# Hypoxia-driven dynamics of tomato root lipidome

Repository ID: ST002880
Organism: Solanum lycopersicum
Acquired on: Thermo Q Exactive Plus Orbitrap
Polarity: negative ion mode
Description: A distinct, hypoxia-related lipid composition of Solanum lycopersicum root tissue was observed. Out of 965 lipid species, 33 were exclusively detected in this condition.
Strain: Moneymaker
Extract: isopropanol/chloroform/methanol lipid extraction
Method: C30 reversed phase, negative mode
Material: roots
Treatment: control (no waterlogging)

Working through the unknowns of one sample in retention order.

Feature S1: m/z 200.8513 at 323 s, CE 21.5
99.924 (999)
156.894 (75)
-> Reads as inorganic or metal-containing ion. This scan alone may not settle the call. The spectrum may be mixed.

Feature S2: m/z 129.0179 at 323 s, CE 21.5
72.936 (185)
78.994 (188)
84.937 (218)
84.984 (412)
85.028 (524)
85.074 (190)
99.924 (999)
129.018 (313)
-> Reads as inorganic or metal-containing ion. The spectrum may be mixed.

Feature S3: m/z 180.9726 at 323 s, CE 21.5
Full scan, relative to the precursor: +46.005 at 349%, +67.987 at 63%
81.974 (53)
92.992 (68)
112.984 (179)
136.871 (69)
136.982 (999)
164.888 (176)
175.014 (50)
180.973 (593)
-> Reads as inorganic or metal-containing ion.

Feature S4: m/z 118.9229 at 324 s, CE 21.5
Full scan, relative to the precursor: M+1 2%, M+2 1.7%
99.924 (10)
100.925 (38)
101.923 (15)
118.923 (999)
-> Reads as inorganic or metal-containing ion.

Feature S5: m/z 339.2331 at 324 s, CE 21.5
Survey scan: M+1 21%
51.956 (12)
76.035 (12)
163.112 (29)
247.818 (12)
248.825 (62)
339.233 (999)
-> Ion formula probably C23H31O2-.

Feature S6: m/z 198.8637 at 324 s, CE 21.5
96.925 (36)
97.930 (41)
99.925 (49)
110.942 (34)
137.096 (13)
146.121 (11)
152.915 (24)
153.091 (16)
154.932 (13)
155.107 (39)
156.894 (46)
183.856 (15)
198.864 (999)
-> Reads as inorganic or metal-containing ion.

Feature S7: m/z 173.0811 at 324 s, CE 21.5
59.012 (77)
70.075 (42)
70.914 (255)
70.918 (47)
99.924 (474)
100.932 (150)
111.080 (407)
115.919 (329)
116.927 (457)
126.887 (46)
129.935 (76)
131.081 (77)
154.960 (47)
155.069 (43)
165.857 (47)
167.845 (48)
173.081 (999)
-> Reads as inorganic or metal-containing ion.

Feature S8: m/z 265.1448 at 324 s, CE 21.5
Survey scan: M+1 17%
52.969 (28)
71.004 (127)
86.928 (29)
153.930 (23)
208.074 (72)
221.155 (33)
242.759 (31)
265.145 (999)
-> Ion formula probably C15H21O4-.

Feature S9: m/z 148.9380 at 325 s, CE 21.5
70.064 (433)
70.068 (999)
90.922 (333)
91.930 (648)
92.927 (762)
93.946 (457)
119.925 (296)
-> Reads as inorganic or metal-containing ion. This scan alone may not settle the call. The spectrum may be mixed.

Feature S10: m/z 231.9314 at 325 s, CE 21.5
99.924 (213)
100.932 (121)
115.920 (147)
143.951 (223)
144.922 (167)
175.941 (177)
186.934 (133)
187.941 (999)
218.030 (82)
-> Reads as inorganic or metal-containing ion.

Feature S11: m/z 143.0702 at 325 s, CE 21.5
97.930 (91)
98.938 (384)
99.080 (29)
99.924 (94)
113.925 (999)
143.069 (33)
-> Reads as inorganic or metal-containing ion. The spectrum may be mixed.

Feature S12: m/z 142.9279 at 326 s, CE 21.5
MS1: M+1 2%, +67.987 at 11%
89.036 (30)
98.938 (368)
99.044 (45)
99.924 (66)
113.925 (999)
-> Reads as inorganic or metal-containing ion.

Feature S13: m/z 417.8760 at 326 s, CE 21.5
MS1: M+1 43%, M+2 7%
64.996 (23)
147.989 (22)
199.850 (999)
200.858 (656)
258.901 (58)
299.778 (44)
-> Reads as inorganic or metal-containing ion.

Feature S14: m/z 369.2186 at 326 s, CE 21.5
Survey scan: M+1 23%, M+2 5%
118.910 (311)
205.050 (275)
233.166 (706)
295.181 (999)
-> Ion formula probably C22H29N2O3-.
Peak assignments: 233.166 C14H21N2O-; 295.181 C19H23N2O-

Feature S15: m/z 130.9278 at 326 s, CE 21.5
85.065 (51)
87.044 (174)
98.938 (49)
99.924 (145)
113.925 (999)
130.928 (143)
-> Reads as inorganic or metal-containing ion.

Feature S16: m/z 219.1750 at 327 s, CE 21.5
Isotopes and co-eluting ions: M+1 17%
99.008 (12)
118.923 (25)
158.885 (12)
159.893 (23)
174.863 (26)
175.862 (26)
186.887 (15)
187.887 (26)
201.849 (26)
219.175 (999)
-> Reads as inorganic or metal-containing ion.

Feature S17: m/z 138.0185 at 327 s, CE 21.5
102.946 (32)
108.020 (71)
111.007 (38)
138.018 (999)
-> Reads as inorganic or metal-containing ion. This scan alone may not settle the call.

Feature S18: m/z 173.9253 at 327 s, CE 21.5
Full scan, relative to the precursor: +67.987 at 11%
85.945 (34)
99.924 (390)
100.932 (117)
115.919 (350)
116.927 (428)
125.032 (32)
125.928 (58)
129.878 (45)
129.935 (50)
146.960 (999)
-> Reads as inorganic or metal-containing ion.

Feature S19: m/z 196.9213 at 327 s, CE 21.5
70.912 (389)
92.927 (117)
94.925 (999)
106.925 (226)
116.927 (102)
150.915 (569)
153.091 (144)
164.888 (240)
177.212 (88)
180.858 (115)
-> Reads as inorganic or metal-containing ion.

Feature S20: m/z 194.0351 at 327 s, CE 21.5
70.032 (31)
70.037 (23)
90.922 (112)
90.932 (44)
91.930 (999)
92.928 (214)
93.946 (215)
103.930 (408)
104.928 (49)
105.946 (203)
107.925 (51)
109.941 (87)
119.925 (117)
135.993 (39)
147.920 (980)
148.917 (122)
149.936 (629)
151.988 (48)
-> Reads as inorganic or metal-containing ion. The spectrum may be mixed.

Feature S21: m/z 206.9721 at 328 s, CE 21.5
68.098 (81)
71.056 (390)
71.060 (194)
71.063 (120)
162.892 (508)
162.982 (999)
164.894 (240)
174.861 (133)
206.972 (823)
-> Reads as inorganic or metal-containing ion. The spectrum may be mixed.

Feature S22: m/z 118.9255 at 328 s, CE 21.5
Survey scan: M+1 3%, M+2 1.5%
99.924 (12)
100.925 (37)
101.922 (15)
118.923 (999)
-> Reads as inorganic or metal-containing ion.

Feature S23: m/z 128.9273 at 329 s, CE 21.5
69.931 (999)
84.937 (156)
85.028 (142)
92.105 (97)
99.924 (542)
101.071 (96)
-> Reads as inorganic or metal-containing ion. The spectrum may be mixed.

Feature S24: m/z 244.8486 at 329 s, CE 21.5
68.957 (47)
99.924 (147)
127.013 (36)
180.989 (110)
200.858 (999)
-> Reads as inorganic or metal-containing ion. This scan alone may not settle the call.

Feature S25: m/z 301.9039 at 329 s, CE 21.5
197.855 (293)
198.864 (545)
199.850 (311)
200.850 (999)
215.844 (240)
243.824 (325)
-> Reads as inorganic or metal-containing ion.
